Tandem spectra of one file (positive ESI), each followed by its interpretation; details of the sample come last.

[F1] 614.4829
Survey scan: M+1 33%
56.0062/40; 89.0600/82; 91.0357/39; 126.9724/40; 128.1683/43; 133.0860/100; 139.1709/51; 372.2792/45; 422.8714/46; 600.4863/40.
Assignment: Tentative composition C31H68NO10+. Retention 1628 s. Energy setting: 30.

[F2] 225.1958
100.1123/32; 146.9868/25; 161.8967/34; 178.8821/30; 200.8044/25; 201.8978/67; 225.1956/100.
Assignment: Tentative composition C13H25N2O+. Much of the strong signal is not assigned to this ion. The spectrum may be mixed. Retention 1628 s. Energy setting: 30.

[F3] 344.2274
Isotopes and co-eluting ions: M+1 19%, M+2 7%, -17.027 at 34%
89.0600/100 (C4H9O2+); 133.0859/77 (C6H13O3+); 160.9028/47; 161.8851/41; 163.0199/43; 188.9909/42.
Assignment: [M+NH4]+ of C14H30O8; best candidate, uncertain: heptaethylene glycol, OCCOCCOCCOCCOCCOCCOCCO. Retention 1629 s. Energy setting: 30.
Ranked candidates for C14H30O8 [M+NH4]+: heptaethylene glycol, OCCOCCOCCOCCOCCOCCOCCO (64%) | not listed (36%)

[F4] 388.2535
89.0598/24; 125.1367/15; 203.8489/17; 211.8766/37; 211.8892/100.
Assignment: Tentative composition C16H38NO9+. This scan alone may not settle the call. Much of the strong signal is not assigned to this ion. The spectrum may be mixed. Retention 1629 s. Energy setting: 30.

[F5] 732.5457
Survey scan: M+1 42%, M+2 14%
52.0129/14; 61.9441/18; 84.8871/16; 89.0600/100 (C4H9O2+); 92.0802/14; 133.0856/60 (C6H13O3+); 136.8288/16; 521.8665/18; 559.7776/16.
Assignment: Likely formula C36H74O13 ([M+NH4]+, ion C36H78NO13+). Retention 1630 s. Energy setting: 30.
Ranked candidates for C36H74O13 [M+NH4]+: CCCCCCCCCCCCOCCOCCOCCOCCOCCOCCOCCOCCOCCOCCOCCOCCO (39%) | CCCCCCCOCCOCCOCCOCCOCCOCCOCCOCCOCCOCCOCCOCCOCCCCC (4%) | CCCCCCCCOCCOCCOCCOCCOCCOCCOCCOCCOCCOCCOCCOCCOCCCC (3%) | CCCCCCOCCOCCOCCOCCOCCOCCOCCOCCOCCOCCOCCOCCOCCCCCC (3%) | not listed (51%)

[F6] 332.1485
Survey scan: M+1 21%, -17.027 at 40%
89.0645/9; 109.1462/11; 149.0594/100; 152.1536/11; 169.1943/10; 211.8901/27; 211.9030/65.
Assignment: Tentative composition C18H22NO5+. Another ion of the same compound would help confirm this. Retention 1629 s. Energy setting: 30.

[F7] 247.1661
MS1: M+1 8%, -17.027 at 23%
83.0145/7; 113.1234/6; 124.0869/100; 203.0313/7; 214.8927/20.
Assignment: Possibly a dimer of the ion at 124.0869. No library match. Formula candidates: C12H19N6+ (45% of fragment height). By mass alone: 124.0869 C6H10N3+. Retention 1630 s. Energy setting: 30.

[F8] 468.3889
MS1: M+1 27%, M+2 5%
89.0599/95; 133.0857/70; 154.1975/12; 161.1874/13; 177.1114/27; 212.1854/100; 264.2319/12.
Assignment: Tentative composition C24H54NO7+. Retention 1628 s. Energy setting: 30.
Ranked candidates for C24H50O7 [M+NH4]+: Hexaethylene glycol monododecyl ether, CCCCCCCCCCCCOCCOCCOCCOCCOCCOCCO (22%) | not listed (78%)

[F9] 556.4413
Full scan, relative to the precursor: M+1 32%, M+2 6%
89.0600/100 (C4H9O2+); 133.0857/71 (C6H13O3+); 143.1465/9; 177.1120/14 (C8H17O4+); 211.0418/81; 211.0541/17; 281.1662/10; 347.2796/9; 397.7120/9; 448.2971/9.
Assignment: [M+NH4]+ of C28H58O9; a weak lead is Octaethylene glycol monododecyl ether, CCCCCCCCCCCCOCCOCCOCCOCCOCCOCCOCCOCCO or something close to it. Class: Organooxygen compounds. Retention 1631 s. Energy setting: 30.
Ranked candidates for C28H58O9 [M+NH4]+: Octaethylene glycol monododecyl ether, CCCCCCCCCCCCOCCOCCOCCOCCOCCOCCOCCOCCO (39%) | CCCCCCCOCCOCCOCCOCCOCCOCCOCCOCCOCCCCC (10%) | CCCCCCOCCOCCOCCOCCOCCOCCOCCOCCOCCCCCC (10%) | not listed (41%)

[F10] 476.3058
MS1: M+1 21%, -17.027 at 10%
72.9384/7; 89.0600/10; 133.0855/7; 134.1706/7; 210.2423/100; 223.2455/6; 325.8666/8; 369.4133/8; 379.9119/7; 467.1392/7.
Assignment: Tentative composition C20H46NO11+. Much of the strong signal is not assigned to this ion. Retention 1627 s. Energy setting: 30.

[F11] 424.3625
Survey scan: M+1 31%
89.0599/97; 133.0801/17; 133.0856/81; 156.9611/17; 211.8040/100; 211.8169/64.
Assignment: Tentative composition C22H50NO6+. Much of the strong signal is not assigned to this ion. Retention 1631 s. Energy setting: 30.

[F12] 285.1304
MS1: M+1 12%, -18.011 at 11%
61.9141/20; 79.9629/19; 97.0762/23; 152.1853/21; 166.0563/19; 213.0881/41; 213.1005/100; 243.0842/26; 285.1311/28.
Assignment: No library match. No confident formula. Neutral losses: C3H6 to 243.0842. By mass alone: 97.0762 C5H9N2+. Retention 1627 s. Energy setting: 30.

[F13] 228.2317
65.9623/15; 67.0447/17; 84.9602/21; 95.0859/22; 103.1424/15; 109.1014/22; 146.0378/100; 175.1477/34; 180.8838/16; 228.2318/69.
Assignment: Tentative composition C14H30NO+. This spectrum alone may not be enough to confirm it. Much of the strong signal is not assigned to this ion. The spectrum may be mixed. Retention 1630 s. Energy setting: 30.

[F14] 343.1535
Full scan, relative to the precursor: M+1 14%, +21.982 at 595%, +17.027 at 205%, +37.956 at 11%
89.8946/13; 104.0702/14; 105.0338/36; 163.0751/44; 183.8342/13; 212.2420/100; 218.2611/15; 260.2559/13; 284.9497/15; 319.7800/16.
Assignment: Tentative composition C20H23O5+. Much of the strong signal is not assigned to this ion. Retention 1629 s. Energy setting: 30.

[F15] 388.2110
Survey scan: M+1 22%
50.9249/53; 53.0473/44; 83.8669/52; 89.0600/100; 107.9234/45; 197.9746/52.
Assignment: Tentative composition C22H30NO5+. Much of the strong signal is not assigned to this ion. Retention 1627 s. Energy setting: 30.

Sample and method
Instrument: Thermo Q Exactive HF-X Orbitrap
Run type: pooled QC
Method: reversed phase C30, polarity switching
Sample: sample source: Plasma VLDL Fraction; chromatography: Reversed phase; Thermo Accucore C30 (150 x 2.1 mm, 2.6 µm); sec fraction: QC Pool
Study: Lipidomics characterization from plasma VLDL fractions isolated from human PNPLA3 wild type and human PNPLA3(I148M) knock in mice.
